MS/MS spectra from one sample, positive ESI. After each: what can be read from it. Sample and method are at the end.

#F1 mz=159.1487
{"peakList": {"159.149": [100, "precursor"], "142.122": [38, "C8H16NO+ loss of NH3"], "140.071": 3, "135.945": 4, "116.976": 3, "114.972": 8, "113.963": 3, "106.994": 4, "103.119": 2, "87.096": 3, "86.099": 20, "86.060": [4, "C4H8NO+ loss of C4H11N"]}}
Result: Likely formula C8H18N2O ([M+H]+, ion C8H19N2O+). This scan alone may not settle the call. Retention 0.5 min.
Candidates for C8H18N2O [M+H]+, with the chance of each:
C3:0 Cadaverine, CCC(=O)NCCCCCN (0.18)
none of these (0.82)

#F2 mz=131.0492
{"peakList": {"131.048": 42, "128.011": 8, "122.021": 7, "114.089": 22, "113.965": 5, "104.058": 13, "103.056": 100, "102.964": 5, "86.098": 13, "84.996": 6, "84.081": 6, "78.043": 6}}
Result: Precursor loses CO to 103.056. Low-mass fragments fit 84.081 C5H10N+. Retention 0.9 min.

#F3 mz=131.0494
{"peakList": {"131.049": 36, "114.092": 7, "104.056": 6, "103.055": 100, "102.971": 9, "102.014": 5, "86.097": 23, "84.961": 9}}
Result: Precursor loses CO to 103.055. Low-mass fragments fit 103.055 C8H7+. Retention 0.9 min.

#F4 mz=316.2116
{"peakList": {"314.204": 6, "312.947": 12, "298.910": 7, "291.981": 8, "290.875": 5, "274.902": 6, "263.880": 6, "259.060": 6, "255.235": 5, "244.961": 7, "229.122": 8, "226.031": 7, "208.974": 7, "122.098": [100, "C8H12N+ loss of C8H18O5"], "106.074": 8, "105.070": [22, "C8H9+"]}}
Result: Best ion formula, uncertain: C16H30NO5+. Retention 1.5 min.

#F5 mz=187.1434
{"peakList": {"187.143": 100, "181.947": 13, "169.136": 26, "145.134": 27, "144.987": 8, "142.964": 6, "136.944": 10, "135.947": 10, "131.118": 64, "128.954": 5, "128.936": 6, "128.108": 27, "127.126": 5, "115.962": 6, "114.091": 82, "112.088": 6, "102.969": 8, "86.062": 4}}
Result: Precursor loses C2H2O to 145.134. Candidate ion formulas, none certain: C9H19N2O2+ (score 0.82, explains 47%). If right, neutral C9H18N2O2, [M+H]+. If C9H19N2O2+: assigned ions: 145.134 C7H17N2O+, 131.118 C6H15N2O+, 128.108 C7H14NO+, 114.091 C6H12NO+. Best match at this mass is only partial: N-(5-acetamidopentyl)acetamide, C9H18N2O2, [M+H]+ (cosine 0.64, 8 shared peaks). Retention 1.8 min.

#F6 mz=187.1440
{"peakList": {"187.144": [100, "precursor"], "181.954": 1, "177.016": 1, "169.152": 2, "163.940": 3, "163.109": 2, "146.137": 2, "145.925": 3, "145.134": [14, "C7H17N2O+ loss of C2H2O"], "142.114": 1, "132.118": 2, "131.119": [34, "C6H15N2O+ loss of C3H4O"], "129.106": 3, "128.108": [14, "C7H14NO+ loss of C2H5NO"], "127.123": [2, "C7H15N2+ loss of C2H4O2"], "114.092": [36, "C6H12NO+ loss of C3H7NO"], "113.108": [4, "C6H13N2+ loss of C3H6O2"], "102.972": 1}}
Result: Likely formula C9H18N2O2 ([M+H]+, ion C9H19N2O2+). Likely class: Carboxylic acids and derivatives. This scan alone may not settle the call. Retention 1.8 min.
Candidates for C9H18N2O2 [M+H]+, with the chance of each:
N-(4-acetamidobutyl)propanamide, CCC(=O)NCCCCNC(C)=O (in silico) (0.12)
none of these (0.88)

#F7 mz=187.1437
{"peakList": {"187.144": [100, "precursor"], "181.028": 1, "169.134": [5, "C9H17N2O+ loss of H2O"], "169.083": 1, "164.026": 2, "163.943": 2, "145.133": 14, "135.952": 2, "133.056": 2, "132.119": 5, "131.118": [41, "C6H15N2O+ loss of C3H4O"], "129.115": 2, "129.098": 2, "128.107": [20, "C7H14NO+ loss of C2H5NO"], "127.125": 7, "114.973": 2, "114.093": [32, "C6H12NO+ loss of C3H7NO"], "113.111": 1}}
Result: Likely formula C9H18N2O2 ([M+H]+, ion C9H19N2O2+). This scan alone may not settle the call. Retention 1.8 min.
Candidates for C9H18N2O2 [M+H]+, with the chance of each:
N-(4-acetamidobutyl)propanamide, CCC(=O)NCCCCNC(C)=O (in silico) (0.14)
none of these (0.86)

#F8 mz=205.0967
{"peakList": {"205.098": [22, "precursor"], "189.074": 5, "188.070": [100, "C11H10NO2+ loss of NH3"], "171.064": 4, "160.094": 3, "159.093": [7, "C10H11N2+ tryptophan immonium"], "147.065": 7, "146.061": [22, "C9H8NO+ loss of C2H5NO"], "145.892": 3, "144.080": 3, "141.004": 5, "137.958": 3, "132.080": 11, "130.064": 5, "124.087": 4, "118.065": [22, "C8H8N+ loss of C3H5NO2"], "117.065": 3, "104.072": 5}}
Result: Likely Tryptophan, NC(Cc1c[nH]c2ccccc12)C(=O)O (C11H12N2O2, [M+H]+). Likely class: Indoles and derivatives. This scan alone may not settle the call. Retention 1.9 min.
Candidates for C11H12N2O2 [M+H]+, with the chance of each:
Tryptophan, NC(Cc1c[nH]c2ccccc12)C(=O)O (0.87)
none of these (0.13)

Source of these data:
Sample origin: Homo sapiens
Instrument: maXis
Study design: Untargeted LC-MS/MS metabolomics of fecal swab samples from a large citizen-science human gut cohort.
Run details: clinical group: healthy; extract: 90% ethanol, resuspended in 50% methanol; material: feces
Study: AmericanGut3K dataset
Accession: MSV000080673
